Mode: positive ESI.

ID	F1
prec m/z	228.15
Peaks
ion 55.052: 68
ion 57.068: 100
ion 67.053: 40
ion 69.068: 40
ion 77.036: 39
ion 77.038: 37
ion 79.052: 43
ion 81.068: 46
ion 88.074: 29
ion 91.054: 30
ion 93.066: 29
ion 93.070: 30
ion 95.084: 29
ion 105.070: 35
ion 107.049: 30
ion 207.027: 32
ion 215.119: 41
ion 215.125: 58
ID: Low-mass fragments fit 105.070 C8H9+, 93.070 C7H9+. No formula scored well. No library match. Retention time: 1691 s.

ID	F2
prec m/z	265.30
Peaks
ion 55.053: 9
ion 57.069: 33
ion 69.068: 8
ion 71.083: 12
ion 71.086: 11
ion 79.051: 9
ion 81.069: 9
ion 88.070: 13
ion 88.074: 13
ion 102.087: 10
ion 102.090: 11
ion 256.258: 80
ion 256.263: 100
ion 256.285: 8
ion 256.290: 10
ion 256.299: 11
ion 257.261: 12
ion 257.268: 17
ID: No formula scored well. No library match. Retention time: 1691 s.

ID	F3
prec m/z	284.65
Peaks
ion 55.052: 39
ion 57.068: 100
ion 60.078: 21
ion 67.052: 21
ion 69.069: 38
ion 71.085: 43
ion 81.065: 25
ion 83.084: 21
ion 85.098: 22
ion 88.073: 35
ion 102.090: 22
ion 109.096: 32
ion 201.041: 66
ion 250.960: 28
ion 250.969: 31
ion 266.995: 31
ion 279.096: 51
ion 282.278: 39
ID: No formula scored well. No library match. Retention time: 1691 s.

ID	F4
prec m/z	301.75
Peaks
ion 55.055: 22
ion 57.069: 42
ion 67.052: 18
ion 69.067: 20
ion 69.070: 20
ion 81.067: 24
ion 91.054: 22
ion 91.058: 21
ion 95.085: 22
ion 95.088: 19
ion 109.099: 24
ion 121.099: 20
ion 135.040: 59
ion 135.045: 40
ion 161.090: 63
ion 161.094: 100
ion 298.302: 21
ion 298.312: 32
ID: Low-mass fragments fit 95.085 C7H11+, 69.070 C5H9+. No formula scored well. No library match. Retention time: 1691 s.

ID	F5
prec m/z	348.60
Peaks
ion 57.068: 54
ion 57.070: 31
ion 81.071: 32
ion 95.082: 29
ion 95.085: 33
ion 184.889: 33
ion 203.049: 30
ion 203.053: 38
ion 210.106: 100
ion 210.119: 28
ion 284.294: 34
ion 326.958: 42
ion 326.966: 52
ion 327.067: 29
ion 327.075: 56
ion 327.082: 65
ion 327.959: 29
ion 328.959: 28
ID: Low-mass fragments fit 95.085 C7H11+, 57.070 C4H9+. No formula scored well. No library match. Retention time: 1691 s.

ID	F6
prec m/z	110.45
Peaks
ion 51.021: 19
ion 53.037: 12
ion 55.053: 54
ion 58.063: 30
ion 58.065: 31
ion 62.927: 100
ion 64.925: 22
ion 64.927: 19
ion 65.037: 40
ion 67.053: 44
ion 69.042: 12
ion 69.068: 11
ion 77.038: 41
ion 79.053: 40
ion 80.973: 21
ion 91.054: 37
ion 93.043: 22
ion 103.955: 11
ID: No formula scored well. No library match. Retention time: 1691 s.

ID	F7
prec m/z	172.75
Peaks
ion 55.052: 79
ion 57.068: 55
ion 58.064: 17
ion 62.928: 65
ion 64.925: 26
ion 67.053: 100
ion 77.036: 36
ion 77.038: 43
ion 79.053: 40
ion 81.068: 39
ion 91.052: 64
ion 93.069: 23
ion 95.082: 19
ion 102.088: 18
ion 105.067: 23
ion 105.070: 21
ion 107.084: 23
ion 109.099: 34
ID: No formula scored well. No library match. Retention time: 1691 s.

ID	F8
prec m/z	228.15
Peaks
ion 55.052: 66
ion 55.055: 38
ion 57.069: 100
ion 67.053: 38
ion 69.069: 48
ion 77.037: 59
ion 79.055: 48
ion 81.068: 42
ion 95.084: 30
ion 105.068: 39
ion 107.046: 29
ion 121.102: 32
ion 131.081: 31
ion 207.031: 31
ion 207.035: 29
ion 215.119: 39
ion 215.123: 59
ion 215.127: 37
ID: Low-mass fragments fit 121.102 C9H13+, 79.055 C6H7+. No formula scored well. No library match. Retention time: 1691 s.

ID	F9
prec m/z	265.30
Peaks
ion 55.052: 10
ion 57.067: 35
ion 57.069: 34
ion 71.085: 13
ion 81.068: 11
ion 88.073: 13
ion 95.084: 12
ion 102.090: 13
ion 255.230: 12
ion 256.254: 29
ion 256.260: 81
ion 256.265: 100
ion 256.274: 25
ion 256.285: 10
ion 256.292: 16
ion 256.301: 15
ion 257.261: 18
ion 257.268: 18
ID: No formula scored well. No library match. Retention time: 1691 s.

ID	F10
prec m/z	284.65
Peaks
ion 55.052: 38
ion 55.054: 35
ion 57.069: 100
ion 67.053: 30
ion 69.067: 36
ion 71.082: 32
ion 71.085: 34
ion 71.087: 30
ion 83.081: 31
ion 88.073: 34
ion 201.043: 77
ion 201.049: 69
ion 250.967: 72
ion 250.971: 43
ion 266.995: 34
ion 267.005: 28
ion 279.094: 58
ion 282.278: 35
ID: Low-mass fragments fit 55.054 C4H7+. No formula scored well. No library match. Retention time: 1692 s.

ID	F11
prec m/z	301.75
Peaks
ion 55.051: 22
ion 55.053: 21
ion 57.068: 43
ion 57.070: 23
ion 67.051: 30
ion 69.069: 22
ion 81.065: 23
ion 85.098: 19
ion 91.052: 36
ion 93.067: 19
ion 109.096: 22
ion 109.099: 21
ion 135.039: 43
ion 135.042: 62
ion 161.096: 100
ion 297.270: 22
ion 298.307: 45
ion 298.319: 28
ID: Low-mass fragments fit 57.070 C4H9+. No formula scored well. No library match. Retention time: 1692 s.

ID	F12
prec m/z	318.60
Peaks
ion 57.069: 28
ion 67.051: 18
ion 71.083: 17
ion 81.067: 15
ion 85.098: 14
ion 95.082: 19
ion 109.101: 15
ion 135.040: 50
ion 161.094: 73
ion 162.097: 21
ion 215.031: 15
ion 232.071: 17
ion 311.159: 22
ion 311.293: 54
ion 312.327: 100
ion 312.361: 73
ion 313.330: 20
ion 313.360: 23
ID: Low-mass fragments fit 109.101 C8H13+. No formula scored well. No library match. Retention time: 1692 s.

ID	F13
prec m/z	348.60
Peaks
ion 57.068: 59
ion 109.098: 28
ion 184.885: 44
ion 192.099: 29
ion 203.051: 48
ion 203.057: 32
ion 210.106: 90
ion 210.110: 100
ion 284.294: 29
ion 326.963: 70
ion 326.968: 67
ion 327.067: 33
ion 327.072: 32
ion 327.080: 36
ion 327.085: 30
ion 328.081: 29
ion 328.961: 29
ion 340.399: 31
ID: No formula scored well. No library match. Retention time: 1692 s.

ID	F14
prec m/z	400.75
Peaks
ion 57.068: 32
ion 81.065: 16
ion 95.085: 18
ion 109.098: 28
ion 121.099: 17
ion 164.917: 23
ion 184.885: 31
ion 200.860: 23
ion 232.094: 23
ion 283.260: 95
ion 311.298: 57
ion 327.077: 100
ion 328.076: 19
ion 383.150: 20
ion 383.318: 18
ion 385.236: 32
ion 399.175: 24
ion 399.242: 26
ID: Low-mass fragments fit 95.085 C7H11+. No formula scored well. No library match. Retention time: 1692 s.

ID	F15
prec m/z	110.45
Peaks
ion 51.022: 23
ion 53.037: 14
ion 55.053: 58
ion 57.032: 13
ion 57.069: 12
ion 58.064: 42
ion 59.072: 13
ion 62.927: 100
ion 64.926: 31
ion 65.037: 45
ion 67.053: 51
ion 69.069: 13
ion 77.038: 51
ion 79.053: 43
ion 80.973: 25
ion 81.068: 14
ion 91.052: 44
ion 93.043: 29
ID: No formula scored well. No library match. Retention time: 1692 s.

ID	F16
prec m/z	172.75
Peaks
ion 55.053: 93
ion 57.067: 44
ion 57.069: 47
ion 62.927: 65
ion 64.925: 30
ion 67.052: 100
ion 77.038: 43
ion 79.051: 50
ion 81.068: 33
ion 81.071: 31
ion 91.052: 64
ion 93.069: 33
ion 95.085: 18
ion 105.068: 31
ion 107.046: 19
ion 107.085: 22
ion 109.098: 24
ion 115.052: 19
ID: No formula scored well. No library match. Retention time: 1692 s.

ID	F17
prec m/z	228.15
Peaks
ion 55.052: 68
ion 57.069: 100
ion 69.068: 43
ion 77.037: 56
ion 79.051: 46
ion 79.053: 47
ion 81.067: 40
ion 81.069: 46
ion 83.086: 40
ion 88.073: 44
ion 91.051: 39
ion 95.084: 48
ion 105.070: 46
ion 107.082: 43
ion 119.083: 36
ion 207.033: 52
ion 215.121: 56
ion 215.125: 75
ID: Low-mass fragments fit 105.070 C8H9+. No formula scored well. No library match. Retention time: 1692 s.

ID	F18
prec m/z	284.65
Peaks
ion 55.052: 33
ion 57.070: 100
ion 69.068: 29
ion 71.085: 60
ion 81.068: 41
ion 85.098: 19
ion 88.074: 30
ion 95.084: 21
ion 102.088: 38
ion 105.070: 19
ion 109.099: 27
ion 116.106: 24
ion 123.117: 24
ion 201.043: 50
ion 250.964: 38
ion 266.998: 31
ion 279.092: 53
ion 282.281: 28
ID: Low-mass fragments fit 57.070 C4H9+. No formula scored well. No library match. Retention time: 1692 s.

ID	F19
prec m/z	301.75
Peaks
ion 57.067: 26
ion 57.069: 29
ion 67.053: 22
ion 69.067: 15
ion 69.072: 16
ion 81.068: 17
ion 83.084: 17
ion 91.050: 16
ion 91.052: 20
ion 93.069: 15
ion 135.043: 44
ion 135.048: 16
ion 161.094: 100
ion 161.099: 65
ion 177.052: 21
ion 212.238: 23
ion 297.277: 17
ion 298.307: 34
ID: No formula scored well. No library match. Retention time: 1692 s.

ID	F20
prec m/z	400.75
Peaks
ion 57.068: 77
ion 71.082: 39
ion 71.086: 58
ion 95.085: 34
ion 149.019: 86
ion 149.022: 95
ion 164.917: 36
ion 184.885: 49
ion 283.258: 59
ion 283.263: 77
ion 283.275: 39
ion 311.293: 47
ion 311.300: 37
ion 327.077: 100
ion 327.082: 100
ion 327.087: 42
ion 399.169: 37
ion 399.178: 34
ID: Low-mass fragments fit 95.085 C7H11+, 71.086 C5H11+. No formula scored well. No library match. Retention time: 1692 s.

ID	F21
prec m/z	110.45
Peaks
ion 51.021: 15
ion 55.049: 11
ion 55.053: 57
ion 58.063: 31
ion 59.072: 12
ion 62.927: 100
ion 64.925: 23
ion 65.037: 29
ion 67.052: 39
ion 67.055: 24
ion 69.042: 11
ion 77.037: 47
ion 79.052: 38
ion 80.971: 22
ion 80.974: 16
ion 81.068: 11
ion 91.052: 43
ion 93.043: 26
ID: No formula scored well. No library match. Retention time: 1693 s.

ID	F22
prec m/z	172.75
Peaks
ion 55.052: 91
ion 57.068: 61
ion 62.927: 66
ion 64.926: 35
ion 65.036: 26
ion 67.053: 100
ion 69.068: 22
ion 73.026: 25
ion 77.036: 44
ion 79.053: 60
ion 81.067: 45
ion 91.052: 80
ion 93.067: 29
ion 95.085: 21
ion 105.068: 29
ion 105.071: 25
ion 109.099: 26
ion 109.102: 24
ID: No formula scored well. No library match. Retention time: 1693 s.

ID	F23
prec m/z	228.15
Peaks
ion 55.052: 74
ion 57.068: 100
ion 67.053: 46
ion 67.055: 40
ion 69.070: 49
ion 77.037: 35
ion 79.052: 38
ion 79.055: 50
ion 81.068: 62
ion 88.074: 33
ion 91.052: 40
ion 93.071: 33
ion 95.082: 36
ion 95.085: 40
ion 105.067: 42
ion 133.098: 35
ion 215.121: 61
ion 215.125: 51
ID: Low-mass fragments fit 95.085 C7H11+, 79.055 C6H7+, 69.070 C5H9+. No formula scored well. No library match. Retention time: 1693 s.

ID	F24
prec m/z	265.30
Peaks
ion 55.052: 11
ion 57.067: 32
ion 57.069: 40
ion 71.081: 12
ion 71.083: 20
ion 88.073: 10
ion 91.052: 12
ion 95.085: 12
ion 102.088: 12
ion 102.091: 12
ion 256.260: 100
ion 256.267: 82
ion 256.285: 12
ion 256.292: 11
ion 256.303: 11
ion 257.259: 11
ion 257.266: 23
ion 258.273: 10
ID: No formula scored well. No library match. Retention time: 1693 s.

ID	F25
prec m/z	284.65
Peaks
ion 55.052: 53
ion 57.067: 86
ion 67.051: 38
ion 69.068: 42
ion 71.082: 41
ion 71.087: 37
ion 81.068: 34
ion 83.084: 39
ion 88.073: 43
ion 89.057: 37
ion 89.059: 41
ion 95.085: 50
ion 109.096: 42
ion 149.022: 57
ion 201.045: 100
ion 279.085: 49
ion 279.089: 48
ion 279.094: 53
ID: No formula scored well. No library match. Retention time: 1693 s.

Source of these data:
Study organism: Water
This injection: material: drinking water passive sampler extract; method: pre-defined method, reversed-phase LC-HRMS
